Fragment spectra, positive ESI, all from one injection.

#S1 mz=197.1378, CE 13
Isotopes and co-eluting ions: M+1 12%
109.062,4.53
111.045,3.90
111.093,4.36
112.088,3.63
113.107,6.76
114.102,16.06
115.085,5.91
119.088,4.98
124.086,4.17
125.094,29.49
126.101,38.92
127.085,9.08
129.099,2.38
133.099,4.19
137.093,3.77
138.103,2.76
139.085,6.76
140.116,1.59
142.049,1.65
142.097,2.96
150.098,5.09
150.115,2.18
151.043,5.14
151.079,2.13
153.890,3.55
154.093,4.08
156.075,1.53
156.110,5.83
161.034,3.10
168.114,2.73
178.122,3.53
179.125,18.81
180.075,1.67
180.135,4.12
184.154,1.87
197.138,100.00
By mass alone: 126.101 C6H12N3+, 124.086 C6H10N3+, 115.085 C5H11N2O+, 114.102 C5H12N3+, 113.107 C6H13N2+. No confident formula. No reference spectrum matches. RT = 5.1 min

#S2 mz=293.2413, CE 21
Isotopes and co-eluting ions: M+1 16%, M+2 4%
100.110,1.06
102.087,3.97
106.085,1.09
110.077,1.46
113.107,2.11
124.110,1.97
127.085,1.80
127.123,2.57
129.100,1.48
140.115,1.07
142.122,10.53 C8H16NO+ (C6H17NO3 lost)
149.021,1.66
149.046,1.02
157.094,3.44
160.107,1.41
160.132,100.00 C8H18NO2+ (C6H15NO2 lost)
161.131,2.09
163.119,1.20
183.154,1.08
193.142,1.19
196.875,1.49
202.086,1.23
217.063,1.15
259.108,2.44
267.132,1.89
276.155,1.27
293.242,2.49 C14H33N2O4+ (precursor)
[M+H]+ of C14H32N2O4; best candidate, uncertain: Edetol, CC(O)CN(CCN(CC(C)O)CC(C)O)CC(C)O. The call may need more than this one scan. RT = 5.2 min.
Possible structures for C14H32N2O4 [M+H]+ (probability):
Edetol, CC(O)CN(CCN(CC(C)O)CC(C)O)CC(C)O, p=0.62
something else, p=0.38

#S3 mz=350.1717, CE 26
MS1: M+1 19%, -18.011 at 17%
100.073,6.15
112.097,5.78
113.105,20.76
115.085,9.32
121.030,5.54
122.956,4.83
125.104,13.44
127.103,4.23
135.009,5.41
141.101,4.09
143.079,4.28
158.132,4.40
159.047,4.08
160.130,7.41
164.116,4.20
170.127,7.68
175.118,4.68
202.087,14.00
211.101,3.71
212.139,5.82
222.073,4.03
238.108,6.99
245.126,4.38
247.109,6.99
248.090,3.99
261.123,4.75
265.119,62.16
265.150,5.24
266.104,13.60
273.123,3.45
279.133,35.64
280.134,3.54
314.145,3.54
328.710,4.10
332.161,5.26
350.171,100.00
By mass alone: 170.127 C8H16N3O+, 164.116 C9H14N3+, 141.101 C7H13N2O+. No confident formula. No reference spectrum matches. RT = 5.3 min

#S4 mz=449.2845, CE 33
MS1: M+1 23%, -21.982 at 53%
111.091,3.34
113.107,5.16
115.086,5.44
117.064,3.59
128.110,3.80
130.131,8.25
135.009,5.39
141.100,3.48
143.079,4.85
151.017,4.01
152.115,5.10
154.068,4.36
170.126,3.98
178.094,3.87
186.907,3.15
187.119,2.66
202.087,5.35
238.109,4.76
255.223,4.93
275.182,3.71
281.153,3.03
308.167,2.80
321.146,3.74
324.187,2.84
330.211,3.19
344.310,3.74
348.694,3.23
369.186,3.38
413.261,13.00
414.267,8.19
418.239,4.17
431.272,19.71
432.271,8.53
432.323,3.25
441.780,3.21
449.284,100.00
Neutral losses: H2O to 431.272. By mass alone: 115.086 C5H11N2O+, 113.107 C6H13N2+, 111.091 C6H11N2+. No confident formula. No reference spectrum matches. RT = 5.5 min

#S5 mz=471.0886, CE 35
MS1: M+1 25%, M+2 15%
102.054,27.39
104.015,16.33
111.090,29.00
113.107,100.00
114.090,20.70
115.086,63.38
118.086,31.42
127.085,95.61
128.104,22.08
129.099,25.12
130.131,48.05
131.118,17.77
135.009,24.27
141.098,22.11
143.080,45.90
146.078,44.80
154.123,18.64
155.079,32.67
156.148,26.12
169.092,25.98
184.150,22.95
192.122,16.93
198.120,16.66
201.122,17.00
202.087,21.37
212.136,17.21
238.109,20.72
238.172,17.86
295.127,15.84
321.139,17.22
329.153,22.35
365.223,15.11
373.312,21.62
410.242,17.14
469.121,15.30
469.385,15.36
By mass alone: 156.148 C8H18N3+, 143.080 C6H11N2O2+, 115.086 C5H11N2O+, 114.090 C6H12NO+, 113.107 C6H13N2+, 111.090 C6H11N2+, 102.054 C4H8NO2+. No confident formula. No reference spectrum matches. RT = 5.2 min

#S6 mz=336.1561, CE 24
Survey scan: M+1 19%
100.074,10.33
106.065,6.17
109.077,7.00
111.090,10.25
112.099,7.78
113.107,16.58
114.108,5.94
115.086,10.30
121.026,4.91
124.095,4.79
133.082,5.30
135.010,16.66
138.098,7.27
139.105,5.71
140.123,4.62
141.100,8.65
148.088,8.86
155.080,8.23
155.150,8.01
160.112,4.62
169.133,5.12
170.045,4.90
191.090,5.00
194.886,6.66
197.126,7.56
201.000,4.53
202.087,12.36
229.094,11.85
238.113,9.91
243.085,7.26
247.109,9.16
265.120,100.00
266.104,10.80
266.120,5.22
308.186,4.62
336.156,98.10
By mass alone: 155.080 C7H11N2O2+, 113.107 C6H13N2+, 111.090 C6H11N2+. No confident formula. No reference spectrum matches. RT = 5.2 min

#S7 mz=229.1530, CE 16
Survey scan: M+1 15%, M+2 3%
113.107,1.14
114.054,3.76 C5H8NO2+ (C6H13NO lost)
114.087,1.70
116.072,2.83
120.053,2.60
124.075,3.95 C7H10NO+ (C4H11NO2 lost)
126.082,0.60
127.087,1.04
142.084,39.65 C7H12NO2+ (C4H9NO lost)
143.099,0.79
144.109,1.55
152.067,0.79
153.100,0.52
158.087,0.71
169.092,1.16
170.080,4.12 C8H12NO3+ (C3H9N lost)
171.059,1.12
179.983,1.60
184.142,2.08
185.063,2.34
195.156,1.29
212.135,3.51
229.153,100.00 C11H21N2O3+ (precursor)
[M]+ of C11H21N2O3; best candidate, uncertain: Tmap, CC(C(=O)N1CCCC1C(=O)[O-])[N+](C)(C)C. This scan alone may not settle the call. RT = 5.3 min.
Possible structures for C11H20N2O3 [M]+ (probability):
Tmap, CC(C(=O)N1CCCC1C(=O)[O-])[N+](C)(C)C, p=0.63
something else, p=0.37

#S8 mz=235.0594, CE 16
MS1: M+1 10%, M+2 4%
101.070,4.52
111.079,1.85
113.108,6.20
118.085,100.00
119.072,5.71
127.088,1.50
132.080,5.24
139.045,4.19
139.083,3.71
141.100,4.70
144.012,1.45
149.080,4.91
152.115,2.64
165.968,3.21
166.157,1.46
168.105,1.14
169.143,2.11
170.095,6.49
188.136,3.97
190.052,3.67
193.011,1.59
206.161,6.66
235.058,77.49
By mass alone: 118.085 C5H12NO2+. No confident formula. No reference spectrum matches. RT = 5.4 min

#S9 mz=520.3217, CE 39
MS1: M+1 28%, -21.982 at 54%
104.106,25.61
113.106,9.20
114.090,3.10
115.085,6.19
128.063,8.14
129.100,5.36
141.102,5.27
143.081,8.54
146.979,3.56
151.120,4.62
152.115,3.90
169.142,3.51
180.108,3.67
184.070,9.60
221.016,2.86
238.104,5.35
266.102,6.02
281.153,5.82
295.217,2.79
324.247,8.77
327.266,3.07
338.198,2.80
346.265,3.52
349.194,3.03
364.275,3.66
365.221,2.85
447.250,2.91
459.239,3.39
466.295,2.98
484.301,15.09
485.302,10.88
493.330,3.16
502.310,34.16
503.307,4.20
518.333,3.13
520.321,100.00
Neutral losses: H2O to 502.310, 2 H2O to 484.301. By mass alone: 143.081 C6H11N2O2+, 115.085 C5H11N2O+, 114.090 C6H12NO+, 113.106 C6H13N2+, 104.106 C5H14NO+. Tentative formulas, best first: C28H43N5NaO3+ 0.12. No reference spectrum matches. RT = 5.5 min

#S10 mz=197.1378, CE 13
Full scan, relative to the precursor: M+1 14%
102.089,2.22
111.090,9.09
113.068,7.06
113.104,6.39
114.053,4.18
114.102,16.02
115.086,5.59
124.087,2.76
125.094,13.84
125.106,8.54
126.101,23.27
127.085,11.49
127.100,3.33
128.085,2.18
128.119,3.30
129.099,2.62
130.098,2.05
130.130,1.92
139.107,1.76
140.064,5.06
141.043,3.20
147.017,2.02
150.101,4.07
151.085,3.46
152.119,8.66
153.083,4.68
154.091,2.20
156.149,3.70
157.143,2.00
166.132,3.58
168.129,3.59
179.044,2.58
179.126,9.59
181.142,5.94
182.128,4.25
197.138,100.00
By mass alone: 166.132 C9H16N3+, 157.143 C7H17N4+, 151.085 C8H11N2O+, 150.101 C8H12N3+, 125.106 C7H13N2+, 115.086 C5H11N2O+, 114.102 C5H12N3+. No confident formula. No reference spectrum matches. RT = 5.5 min

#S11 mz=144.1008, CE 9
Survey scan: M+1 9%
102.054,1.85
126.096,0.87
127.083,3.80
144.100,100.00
Tentative composition C7H14NO2+. RT = 5.2 min

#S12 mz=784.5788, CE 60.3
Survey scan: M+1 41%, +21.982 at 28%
104.105,2.95
107.082,1.61
109.098,2.41
111.089,1.46
113.105,2.52
114.109,2.39
115.087,3.25
117.051,2.02
121.031,1.66
121.099,1.36
124.998,10.76 C2H6O4P+
141.068,2.16
143.082,1.39
146.980,10.89
151.146,2.07
157.131,2.67
169.093,3.44
172.140,1.91
174.173,2.57
184.072,100.00 C5H15NO4P+
184.145,2.05
185.072,5.05
198.120,4.46
214.117,1.92
238.111,3.13
246.865,3.46
258.813,1.46
266.107,2.23
299.222,1.63
301.268,1.67
302.829,1.69
402.241,1.71
411.316,1.81
516.159,1.41
600.301,1.45
717.285,1.51
Ion C44H83NO8P+, likely [M+H]+ of C44H82NO8P; structure open. Likely class: Glycerophospholipids. RT = 5.5 min

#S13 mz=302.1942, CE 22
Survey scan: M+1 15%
101.021,1.22
102.090,100.00 C5H12NO+
103.034,1.21
108.080,2.07
113.106,1.49
114.120,1.25
115.086,2.06
123.116,22.88 C9H15+ (C6H13NO5 lost)
124.118,1.28
125.094,1.66
127.081,1.15
128.103,2.03
129.051,1.20
129.099,3.70
131.012,2.74
142.949,1.10
143.079,1.47
145.048,4.27 C6H9O4+ (C9H19NO lost)
165.964,1.72
168.115,1.78
171.119,1.05
205.047,1.58
212.235,3.82
286.233,1.88
302.193,8.73 C15H28NO5+ (precursor)
Ion C15H28NO5+, likely [M+H]+ of C15H27NO5; structure open. This scan alone may not settle the call. RT = 5.3 min.
Possible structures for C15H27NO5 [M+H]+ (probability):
CC1(C)CC(OC(=O)CCC(=O)O)CC(C)(C)N1CCO, p=0.39
CCON1C(C)(C)CC(OC(=O)CCC(=O)O)CC1(C)C, p=0.08
CC(O)N1C(C)(C)CC(OC(=O)CCC(=O)O)CC1(C)C, p=0.04
something else, p=0.49

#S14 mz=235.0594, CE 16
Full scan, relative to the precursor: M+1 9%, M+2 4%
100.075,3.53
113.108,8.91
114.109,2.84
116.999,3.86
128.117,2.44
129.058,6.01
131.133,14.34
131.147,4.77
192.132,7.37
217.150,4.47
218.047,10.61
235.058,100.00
By mass alone: 100.075 C5H10NO+. No confident formula. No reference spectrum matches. RT = 5.5 min

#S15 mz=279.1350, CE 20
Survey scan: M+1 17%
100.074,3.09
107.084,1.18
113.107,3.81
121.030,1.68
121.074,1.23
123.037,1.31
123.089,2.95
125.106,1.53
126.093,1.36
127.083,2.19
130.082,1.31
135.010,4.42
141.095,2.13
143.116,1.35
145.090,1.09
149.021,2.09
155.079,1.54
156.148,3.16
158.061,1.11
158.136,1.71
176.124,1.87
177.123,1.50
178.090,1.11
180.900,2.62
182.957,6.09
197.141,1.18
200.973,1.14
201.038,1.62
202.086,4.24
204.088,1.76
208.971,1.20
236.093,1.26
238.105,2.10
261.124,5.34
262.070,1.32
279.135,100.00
Neutral losses: H2O to 261.124. By mass alone: 125.106 C7H13N2+, 113.107 C6H13N2+. No confident formula. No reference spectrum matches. RT = 5.3 min

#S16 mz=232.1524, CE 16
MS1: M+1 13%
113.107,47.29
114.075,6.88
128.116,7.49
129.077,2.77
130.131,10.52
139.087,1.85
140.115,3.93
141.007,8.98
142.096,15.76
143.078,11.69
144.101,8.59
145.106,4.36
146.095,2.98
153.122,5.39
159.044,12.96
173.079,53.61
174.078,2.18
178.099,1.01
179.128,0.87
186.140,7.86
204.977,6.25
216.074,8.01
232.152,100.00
Tentative composition C11H22NO4+. RT = 5.1 min

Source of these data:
Source: Homo sapiens
Acquired on: Agilent 6550 QTOF
Material: follicular fluid
Method: HILIC positive mode
Sample: fertility status: Control; sample source: Follicular fluid
Dataset: Dysregulated Follicular Fluid Metabolism in Women with Unexplained Infertility
Repository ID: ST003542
